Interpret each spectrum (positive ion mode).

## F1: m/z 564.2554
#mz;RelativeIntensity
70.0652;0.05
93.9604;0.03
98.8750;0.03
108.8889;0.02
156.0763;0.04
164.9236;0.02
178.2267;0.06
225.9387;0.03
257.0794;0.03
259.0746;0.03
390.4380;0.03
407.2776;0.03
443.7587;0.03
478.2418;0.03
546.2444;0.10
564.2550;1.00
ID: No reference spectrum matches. No confident formula. Precursor loses H2O to 546.2444. Fragments with one fitting formula: 70.0652 C4H8N+. Possible markers: 70.0652 (proline immonium). CE 20.

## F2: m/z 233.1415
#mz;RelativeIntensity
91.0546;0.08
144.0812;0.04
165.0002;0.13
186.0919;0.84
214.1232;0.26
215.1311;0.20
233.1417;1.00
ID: Likely calcium adduct ion: CaC8H23N3O2+. CE 25.

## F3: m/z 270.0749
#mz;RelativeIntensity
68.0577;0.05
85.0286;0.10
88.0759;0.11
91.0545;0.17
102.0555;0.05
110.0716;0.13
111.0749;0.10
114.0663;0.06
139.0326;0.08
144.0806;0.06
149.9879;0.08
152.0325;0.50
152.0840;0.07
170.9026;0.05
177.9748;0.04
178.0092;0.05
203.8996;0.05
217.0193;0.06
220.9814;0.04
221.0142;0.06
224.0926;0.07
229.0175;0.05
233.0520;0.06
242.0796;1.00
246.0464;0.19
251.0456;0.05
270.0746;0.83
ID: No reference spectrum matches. No confident formula. Precursor loses CO to 242.0796. Fragments with one fitting formula: 144.0806 C10H10N+, 114.0663 C4H8N3O+, 110.0716 C5H8N3+, 91.0545 C7H7+, 88.0759 C4H10NO+, 85.0286 C4H5O2+. Possible markers: 91.0545 (benzyl or tropylium). CE 25.

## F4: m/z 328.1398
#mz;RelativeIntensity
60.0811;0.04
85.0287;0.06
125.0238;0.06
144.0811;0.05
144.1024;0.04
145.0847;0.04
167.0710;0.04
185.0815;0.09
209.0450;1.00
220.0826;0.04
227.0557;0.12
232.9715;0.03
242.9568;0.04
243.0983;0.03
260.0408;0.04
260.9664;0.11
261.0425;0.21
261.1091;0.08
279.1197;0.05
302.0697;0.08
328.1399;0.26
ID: Tentative composition C15H22NO7+. CE 25.
Peak formulas, by exact mass: 60.0811: C3H10N+; 85.0287: C4H5O2+; 125.0238: C6H5O3+; 144.0811: C10H10N+; 144.1024: C7H14NO2+; 167.0710: C9H11O3+; 185.0815: C9H13O4+; 209.0450: C10H9O5+; 227.0557: C10H11O6+; 328.1399: precursor

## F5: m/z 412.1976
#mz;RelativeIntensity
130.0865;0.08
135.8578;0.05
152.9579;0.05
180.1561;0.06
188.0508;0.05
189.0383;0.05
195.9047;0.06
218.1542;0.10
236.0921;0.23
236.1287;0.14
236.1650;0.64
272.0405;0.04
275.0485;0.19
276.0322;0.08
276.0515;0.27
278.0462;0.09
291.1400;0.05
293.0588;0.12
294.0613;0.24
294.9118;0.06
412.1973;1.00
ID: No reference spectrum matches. No confident formula. Precursor loses C6H8O6 to 236.1650. Fragments with one fitting formula: 130.0865 C6H12NO2+. CE 25.

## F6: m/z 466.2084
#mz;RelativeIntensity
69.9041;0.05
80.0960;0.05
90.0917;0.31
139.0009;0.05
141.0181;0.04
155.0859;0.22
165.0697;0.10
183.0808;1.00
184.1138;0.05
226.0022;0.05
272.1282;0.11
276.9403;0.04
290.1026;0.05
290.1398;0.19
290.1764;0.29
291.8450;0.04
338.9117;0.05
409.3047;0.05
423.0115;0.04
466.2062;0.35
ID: C23H32NO9+; most likely C23H31NO9 as [M+H]+. No structure assigned. Likely class: Organooxygen compounds. CE 25.
Peak formulas, by exact mass: 90.0917: C4H12NO+; 141.0181: C6H5O4+; 155.0859: C12H11+; 165.0697: C13H9+; 183.0808: C13H11O+; 272.1282: C16H18NO3+; 290.1026: C15H16NO5+; 290.1398: C16H20NO4+; 290.1764: C17H24NO3+; 466.2062: precursor

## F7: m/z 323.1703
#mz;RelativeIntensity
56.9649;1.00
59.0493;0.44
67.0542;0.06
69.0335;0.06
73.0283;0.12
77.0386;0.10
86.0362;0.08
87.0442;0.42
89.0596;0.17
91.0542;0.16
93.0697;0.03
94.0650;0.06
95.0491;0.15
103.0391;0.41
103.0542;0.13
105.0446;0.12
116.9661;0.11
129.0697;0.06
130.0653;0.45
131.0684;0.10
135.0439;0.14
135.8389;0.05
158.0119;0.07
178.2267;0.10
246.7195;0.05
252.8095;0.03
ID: C14H27O8+; most likely C14H26O8 as [M+H]+. No structure assigned. CE 80.
Peak formulas, by exact mass: 59.0493: C3H7O+; 67.0542: C5H7+; 69.0335: C4H5O+; 73.0283: C3H5O2+; 77.0386: C6H5+; 87.0442: C4H7O2+; 89.0596: C4H9O2+; 91.0542: C7H7+; 95.0491: C6H7O+; 103.0391: C4H7O3+; 103.0542: C8H7+; 129.0697: C10H9+; 135.0439: C8H7O2+

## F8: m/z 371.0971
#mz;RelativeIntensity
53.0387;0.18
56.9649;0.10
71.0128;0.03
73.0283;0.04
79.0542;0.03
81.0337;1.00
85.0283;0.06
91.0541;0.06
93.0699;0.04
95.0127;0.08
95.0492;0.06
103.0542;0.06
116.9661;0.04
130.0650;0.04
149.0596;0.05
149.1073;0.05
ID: Tentative composition C16H19O10+. A better scan would help confirm this. CE 80.
Peak formulas, by exact mass: 53.0387: C4H5+; 73.0283: C3H5O2+; 81.0337: C5H5O+; 85.0283: C4H5O2+; 91.0541: C7H7+; 93.0699: C7H9+; 95.0127: C5H3O2+; 95.0492: C6H7O+; 103.0542: C8H7+; 149.0596: C9H9O2+

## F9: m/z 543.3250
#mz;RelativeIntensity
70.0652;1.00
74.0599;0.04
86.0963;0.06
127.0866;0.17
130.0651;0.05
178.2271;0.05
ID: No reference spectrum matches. No confident formula. Fragments with one fitting formula: 127.0866 C6H11N2O+, 86.0963 C5H12N+, 70.0652 C4H8N+. Possible markers: 70.0652 (proline immonium). CE 80.

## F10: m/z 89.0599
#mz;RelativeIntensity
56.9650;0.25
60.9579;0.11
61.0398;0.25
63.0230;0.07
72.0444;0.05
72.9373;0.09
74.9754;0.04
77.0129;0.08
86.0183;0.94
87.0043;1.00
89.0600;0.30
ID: Tentative composition C4H9O2+. May be an in-source fragment. Much of the strong signal is not assigned to this ion. CE 20.

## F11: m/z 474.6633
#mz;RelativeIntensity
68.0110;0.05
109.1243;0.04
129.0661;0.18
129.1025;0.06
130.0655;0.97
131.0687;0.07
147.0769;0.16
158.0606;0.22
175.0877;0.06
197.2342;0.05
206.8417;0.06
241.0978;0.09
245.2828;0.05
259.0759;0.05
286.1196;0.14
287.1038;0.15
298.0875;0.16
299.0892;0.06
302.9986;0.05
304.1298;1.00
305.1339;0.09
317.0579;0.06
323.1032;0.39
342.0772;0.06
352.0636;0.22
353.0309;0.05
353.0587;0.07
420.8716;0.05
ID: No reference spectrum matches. No confident formula. Fragments with one fitting formula: 147.0769 C5H11N2O3+, 130.0655 C9H8N+, 129.1025 C6H13N2O+, 129.0661 C5H9N2O2+. Possible markers: 130.0655 (indole methylene). CE 20.

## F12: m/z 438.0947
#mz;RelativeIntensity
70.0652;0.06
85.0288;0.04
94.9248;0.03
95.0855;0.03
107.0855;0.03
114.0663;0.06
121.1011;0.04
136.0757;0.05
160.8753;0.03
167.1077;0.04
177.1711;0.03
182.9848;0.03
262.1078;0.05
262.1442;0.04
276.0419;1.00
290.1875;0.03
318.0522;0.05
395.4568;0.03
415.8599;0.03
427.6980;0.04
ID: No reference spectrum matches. Formula candidates: C19H21NO9P+, score 0.35. Precursor loses C6H10O5 to 276.0419. Fragments with one fitting formula: 136.0757 C8H10NO+, 114.0663 C4H8N3O+, 70.0652 C4H8N+. CE 40.

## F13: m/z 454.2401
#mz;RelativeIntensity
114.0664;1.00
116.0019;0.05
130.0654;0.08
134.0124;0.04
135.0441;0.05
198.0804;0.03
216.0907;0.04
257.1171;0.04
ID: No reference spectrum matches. No confident formula. Fragments with one fitting formula: 130.0654 C9H8N+, 114.0664 C4H8N3O+. CE 50.

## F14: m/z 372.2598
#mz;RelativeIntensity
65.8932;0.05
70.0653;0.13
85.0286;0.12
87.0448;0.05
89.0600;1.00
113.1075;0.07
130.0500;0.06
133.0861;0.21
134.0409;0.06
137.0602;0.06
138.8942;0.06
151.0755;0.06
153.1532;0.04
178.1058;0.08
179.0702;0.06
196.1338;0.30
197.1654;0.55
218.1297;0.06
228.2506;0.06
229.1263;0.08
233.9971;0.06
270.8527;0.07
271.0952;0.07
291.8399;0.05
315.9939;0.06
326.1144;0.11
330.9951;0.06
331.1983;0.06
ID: Tentative composition C16H38NO8+. A better scan would help confirm this. CE 40.
Peak formulas, by exact mass: 85.0286: C4H5O2+; 87.0448: C4H7O2+; 89.0600: C4H9O2+; 133.0861: C6H13O3+; 137.0602: C8H9O2+; 151.0755: C9H11O2+; 179.0702: C10H11O3+; 196.1338: C11H18NO2+

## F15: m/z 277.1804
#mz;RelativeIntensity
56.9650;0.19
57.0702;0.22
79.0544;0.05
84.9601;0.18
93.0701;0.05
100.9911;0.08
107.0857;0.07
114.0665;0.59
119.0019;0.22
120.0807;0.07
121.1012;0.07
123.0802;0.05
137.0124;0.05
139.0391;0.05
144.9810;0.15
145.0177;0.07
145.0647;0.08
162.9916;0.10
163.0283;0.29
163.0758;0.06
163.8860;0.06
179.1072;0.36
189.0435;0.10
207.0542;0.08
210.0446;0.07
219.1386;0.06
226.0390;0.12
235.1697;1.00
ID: Tentative composition C17H25O3+. CE 40.

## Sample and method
Source given for the study: Homo sapiens
Data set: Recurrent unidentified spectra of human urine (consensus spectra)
